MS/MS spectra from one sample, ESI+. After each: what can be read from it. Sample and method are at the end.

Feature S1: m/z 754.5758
754.5768 [100.0%] "precursor"
363.2890 [31.8%] "C23H39O3+"
392.2923 [18.8%]
613.5547 [9.8%] "C41H73O3+"
486.3002 [2.4%] "C25H45NO6P+"
335.2551 [2.0%]
420.3230 [1.6%] "C22H47NO4P+"
271.2408 [1.5%] "C20H31+"
307.2985 [1.5%] "C21H39O+"
294.3166 [1.4%] "C20H40N+"
205.1946 [1.2%]
466.3271 [1.0%]
736.5655 [0.9%]
289.2524 [0.7%]
736.5363 [0.6%]
A weak lead: PE O-38:4, C43H80NO7P, [M+H]+. Retention time: 7.6 min.

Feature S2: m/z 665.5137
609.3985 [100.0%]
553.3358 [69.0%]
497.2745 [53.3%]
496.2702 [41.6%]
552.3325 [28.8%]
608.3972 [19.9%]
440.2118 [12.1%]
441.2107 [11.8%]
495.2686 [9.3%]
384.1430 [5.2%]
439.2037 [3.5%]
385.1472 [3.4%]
Ion formula C41H70NaO5+; adduct and structure open. This ion alone may not settle the call. Retention time: 7.6 min.

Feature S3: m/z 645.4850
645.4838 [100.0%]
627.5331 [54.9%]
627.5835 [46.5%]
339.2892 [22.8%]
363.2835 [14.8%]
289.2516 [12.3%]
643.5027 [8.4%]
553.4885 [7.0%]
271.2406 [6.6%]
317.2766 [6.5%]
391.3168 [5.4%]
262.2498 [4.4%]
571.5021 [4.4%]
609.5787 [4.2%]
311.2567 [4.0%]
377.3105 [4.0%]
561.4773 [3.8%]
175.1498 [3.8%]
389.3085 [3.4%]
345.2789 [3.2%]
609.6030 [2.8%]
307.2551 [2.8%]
Ion formula probably C38H70KO5+. This ion alone may not settle the call. Retention time: 7.8 min.

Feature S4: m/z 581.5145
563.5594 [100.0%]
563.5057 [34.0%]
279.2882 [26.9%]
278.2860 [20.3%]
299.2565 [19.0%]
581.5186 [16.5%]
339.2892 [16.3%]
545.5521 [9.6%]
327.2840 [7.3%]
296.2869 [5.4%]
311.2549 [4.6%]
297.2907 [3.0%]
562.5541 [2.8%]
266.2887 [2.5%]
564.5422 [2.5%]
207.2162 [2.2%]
Ion formula probably C36H69O5+. Some main peaks are unassigned, so the spectrum may be mixed. Retention time: 7.6 min.

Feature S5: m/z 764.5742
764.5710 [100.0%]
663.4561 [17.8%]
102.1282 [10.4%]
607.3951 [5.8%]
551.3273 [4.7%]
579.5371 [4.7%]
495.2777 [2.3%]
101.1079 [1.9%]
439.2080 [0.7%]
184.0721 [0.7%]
By mass alone: 102.1282 C6H16N+, 101.1079 C5H13N2+. No confident formula. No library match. Retention time: 7.6 min.

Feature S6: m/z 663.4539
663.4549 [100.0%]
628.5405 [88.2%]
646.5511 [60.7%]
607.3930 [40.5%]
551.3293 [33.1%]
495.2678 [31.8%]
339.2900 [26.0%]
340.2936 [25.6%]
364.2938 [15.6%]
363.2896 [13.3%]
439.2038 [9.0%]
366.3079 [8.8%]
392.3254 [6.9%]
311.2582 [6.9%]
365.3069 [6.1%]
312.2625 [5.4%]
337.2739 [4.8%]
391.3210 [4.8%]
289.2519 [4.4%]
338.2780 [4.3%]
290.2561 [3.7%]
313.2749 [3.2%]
Ion C42H64O4P+, likely [M+H]+ of C42H63O4P; structure open. Retention time: 7.9 min.

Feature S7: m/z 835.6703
835.6676 [100.0%] "precursor"
776.5939 [21.6%] "C44H84NNaO6P+ (loss of C3H9N)"
652.6002 [12.6%]
832.9971 [0.5%]
Likely the lipid SM 42:2;O2 (C47H93N2O6P, [M+Na]+). Retention time: 7.7 min.

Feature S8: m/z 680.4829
663.4530 [100.0%] "C42H64O4P+ (loss of NH3)"
607.3901 [49.1%] "C38H56O4P+ (loss of C4H11N)"
551.3276 [30.9%] "C34H48O4P+"
495.2646 [21.4%] "C30H40O4P+"
680.4795 [13.5%] "precursor"
439.2030 [8.3%] "C26H32O4P+"
383.1399 [2.9%]
[M+NH4]+ of C42H63O4P, probably Tris(2,4-di-tert-butylphenyl)phosphate, CC(C)(C)c1ccc(OP(=O)(Oc2ccc(C(C)(C)C)cc2C(C)(C)C)Oc2ccc(C(C)(C)C)cc2C(C)(C)C)c(C(C)(C)C)c1. Class: Organic phosphoric acids and derivatives. Retention time: 7.6 min.
Possible structures for C42H63O4P [M+NH4]+ (probability): Tris(2,4-di-tert-butylphenyl)phosphate, CC(C)(C)c1ccc(OP(=O)(Oc2ccc(C(C)(C)C)cc2C(C)(C)C)Oc2ccc(C(C)(C)C)cc2C(C)(C)C)c(C(C)(C)C)c1 (73%) | tris(3,5-ditert-butylphenyl) phosphate, CC(C)(C)c1cc(OP(=O)(Oc2cc(C(C)(C)C)cc(C(C)(C)C)c2)Oc2cc(C(C)(C)C)cc(C(C)(C)C)c2)cc(C(C)(C)C)c1 (4%) | other (23%)

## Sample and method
Run type: pooled QC
Method: positive mode QTOF lipidomics
Data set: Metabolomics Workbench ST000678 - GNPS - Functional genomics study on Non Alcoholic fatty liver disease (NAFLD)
Tags: Metabolomics Workbench, ST000678, MS analysis
Repository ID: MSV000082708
